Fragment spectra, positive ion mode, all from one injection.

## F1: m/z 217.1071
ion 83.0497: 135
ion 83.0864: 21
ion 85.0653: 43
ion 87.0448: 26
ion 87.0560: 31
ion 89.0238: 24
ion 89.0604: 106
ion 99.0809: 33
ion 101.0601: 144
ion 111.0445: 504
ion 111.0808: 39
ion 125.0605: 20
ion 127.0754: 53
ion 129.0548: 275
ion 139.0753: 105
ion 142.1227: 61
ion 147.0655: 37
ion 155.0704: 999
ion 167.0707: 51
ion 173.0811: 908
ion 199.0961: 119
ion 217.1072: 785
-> Tentatively Lactone G (AA-DEG), O=C1CCCCC(=O)OCCOCCO1 (C10H16O5, [M+H]+). It comes off at 4.7 min.
Assigned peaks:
217.1072 C10H17O5+ (precursor)
199.0961 C10H15O4+
173.0811 C8H13O4+
167.0707 C9H11O3+
155.0704 C8H11O3+
139.0753 C8H11O2+
129.0548 C6H9O3+
127.0754 C7H11O2+
111.0445 C6H7O2+
101.0601 C5H9O2+
89.0604 C4H9O2+
85.0653 C5H9O+
83.0497 C5H7O+
Ranked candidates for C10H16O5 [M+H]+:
Lactone G (AA-DEG), O=C1CCCCC(=O)OCCOCCO1: 0.62
something else: 0.38

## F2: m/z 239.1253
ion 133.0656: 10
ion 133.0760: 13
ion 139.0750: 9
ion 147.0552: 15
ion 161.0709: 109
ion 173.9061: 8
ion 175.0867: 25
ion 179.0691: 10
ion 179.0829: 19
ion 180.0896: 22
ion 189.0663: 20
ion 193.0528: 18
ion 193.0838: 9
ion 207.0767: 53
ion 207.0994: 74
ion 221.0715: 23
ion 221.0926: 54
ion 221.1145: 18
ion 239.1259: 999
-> Best ion formula, uncertain: C11H20NaO4+. This scan alone may not settle the call. It comes off at 4.2 min.

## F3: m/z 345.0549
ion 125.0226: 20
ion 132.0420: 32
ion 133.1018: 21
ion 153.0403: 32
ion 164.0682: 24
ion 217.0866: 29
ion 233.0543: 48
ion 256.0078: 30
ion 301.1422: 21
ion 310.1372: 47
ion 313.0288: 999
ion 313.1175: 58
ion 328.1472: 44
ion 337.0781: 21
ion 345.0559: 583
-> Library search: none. Ranked ion formulas (unconfirmed): C11H18N2NaO5S2+, score 0.12. Precursor loses CH4O to 313.0288. It comes off at 5.0 min.

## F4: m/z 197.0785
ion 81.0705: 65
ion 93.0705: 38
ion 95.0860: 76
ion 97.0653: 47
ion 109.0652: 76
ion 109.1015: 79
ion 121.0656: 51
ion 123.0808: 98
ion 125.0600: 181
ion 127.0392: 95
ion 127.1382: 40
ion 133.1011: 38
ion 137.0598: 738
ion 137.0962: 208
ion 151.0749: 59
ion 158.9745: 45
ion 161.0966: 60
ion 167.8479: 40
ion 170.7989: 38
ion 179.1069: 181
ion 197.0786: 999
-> Best ion formula, uncertain: C8H14NaO4+. The call may need more than this one scan. It comes off at 4.1 min.
Assigned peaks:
197.0786 C8H14NaO4+ (precursor)
137.0598 C8H9O2+
127.0392 C6H7O3+
125.0600 C7H9O2+
123.0808 C8H11O+
121.0656 C8H9O+
109.0652 C7H9O+
97.0653 C6H9O+
95.0860 C7H11+
93.0705 C7H9+
81.0705 C6H9+
Ranked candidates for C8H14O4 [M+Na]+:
Suberic acid, O=C(O)CCCCCCC(=O)O: 0.11
something else: 0.89

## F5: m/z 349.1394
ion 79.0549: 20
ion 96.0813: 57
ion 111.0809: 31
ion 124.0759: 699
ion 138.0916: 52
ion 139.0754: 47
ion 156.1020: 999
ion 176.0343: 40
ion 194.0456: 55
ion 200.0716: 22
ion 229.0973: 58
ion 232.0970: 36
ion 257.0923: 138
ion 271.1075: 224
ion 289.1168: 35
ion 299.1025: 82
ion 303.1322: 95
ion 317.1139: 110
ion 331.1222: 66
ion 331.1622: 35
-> Best ion formula, uncertain: C17H21N2O6+. The call may need more than this one scan. It comes off at 4.8 min.
Assigned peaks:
317.1139 C16H17N2O5+
299.1025 C16H15N2O4+
271.1075 C15H15N2O3+
257.0923 C14H13N2O3+
229.0973 C13H13N2O2+
194.0456 C9H8NO4+
156.1020 C8H14NO2+
139.0754 C8H11O2+
138.0916 C8H12NO+
124.0759 C7H10NO+
96.0813 C6H10N+

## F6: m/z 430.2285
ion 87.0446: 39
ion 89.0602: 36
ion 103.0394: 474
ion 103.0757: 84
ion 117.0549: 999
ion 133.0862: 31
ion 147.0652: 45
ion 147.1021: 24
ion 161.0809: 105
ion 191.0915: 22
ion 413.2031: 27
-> [M+NH4]+ of C17H32O11, probably COC(=O)COCCOCCOCCOCCOCCOCCOCC(=O)O. Likely class: Carboxylic acids and derivatives. It comes off at 4.4 min.
Assigned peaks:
161.0809 C7H13O4+ (piece *CCOCCOCC(=O)OC)
147.0652 C6H11O4+
117.0549 C5H9O3+ (piece *CCOCC(=O)OC)
103.0757 C5H11O2+
103.0394 C4H7O3+
Ranked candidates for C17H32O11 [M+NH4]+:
COC(=O)COCCOCCOCCOCCOCCOCCOCC(=O)O: 0.74
something else: 0.26

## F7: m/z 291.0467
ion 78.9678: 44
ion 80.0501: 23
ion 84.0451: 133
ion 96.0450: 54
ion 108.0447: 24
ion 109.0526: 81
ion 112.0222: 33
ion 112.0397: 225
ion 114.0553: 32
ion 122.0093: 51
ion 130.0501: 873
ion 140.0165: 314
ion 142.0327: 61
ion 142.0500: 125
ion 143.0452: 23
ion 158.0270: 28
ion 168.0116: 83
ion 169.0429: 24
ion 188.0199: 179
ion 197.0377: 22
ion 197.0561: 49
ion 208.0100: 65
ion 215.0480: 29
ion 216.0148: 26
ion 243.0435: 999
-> Likely formula C10H14N2O4S2 ([M+H]+, ion C10H15N2O4S2+). Likely class: Carboxylic acids and derivatives. It comes off at 5.0 min.
Assigned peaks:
243.0435 C9H11N2O4S+
208.0100 C6H10NO3S2+
197.0561 C8H9N2O4+
188.0199 C7H10NOS2+
168.0116 C7H6NO2S+
142.0500 C6H8NO3+
142.0327 C6H8NOS+
140.0165 C6H6NOS+
130.0501 C5H8NO3+
122.0093 C3H8NS2+
112.0397 C5H6NO2+
96.0450 C5H6NO+
84.0451 C4H6NO+
78.9678 CH3S2+

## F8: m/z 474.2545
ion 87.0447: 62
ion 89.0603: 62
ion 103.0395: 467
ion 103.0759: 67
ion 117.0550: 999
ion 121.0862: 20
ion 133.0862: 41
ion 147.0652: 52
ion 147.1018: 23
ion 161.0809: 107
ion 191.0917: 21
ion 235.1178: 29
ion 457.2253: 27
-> [M+NH4]+ of C19H36O12, probably COC(=O)COCCOCCOCCOCCOCCOCCOCCOCC(=O)O. Likely class: Carboxylic acids and derivatives. It comes off at 4.7 min.
Assigned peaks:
161.0809 C7H13O4+ (piece *CCOCCOCC(=O)OC)
147.0652 C6H11O4+
133.0862 C6H13O3+
117.0550 C5H9O3+ (piece *CCOCC(=O)OC)
103.0759 C5H11O2+
103.0395 C4H7O3+
89.0603 C4H9O2+
87.0447 C4H7O2+
Ranked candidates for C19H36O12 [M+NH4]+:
COC(=O)COCCOCCOCCOCCOCCOCCOCCOCC(=O)O: 0.72
something else: 0.28

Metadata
Source given for the study: environmental samples
Instrument: Q Exactive
Study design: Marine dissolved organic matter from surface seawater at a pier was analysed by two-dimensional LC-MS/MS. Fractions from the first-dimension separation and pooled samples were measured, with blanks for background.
Material: seawater dissolved organic matter
Method: acidic mobile phase
Setting: surface seawater, pier
Study: 2D-DOM I
MassIVE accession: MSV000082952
